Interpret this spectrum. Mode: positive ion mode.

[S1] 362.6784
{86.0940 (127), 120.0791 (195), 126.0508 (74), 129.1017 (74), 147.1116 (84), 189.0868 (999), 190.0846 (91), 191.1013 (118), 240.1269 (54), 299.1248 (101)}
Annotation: Low-mass fragments fit 129.1017 C6H13N2O+, 120.0791 C8H10N+. Often a marker: 120.0791 (phenylalanine immonium); isomers are possible. No confident formula. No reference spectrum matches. Eluted at 2.3 min.

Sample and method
Organism: Homo sapiens
MS platform: maXis
Preparation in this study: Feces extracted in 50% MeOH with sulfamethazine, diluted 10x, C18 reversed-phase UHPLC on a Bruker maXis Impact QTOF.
Treatment: no buffer
Method: C18 RP-UHPLC, Bruker maXis Impact
Extract: 50% methanol
Clinical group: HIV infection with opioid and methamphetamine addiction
Material: feces
Dataset: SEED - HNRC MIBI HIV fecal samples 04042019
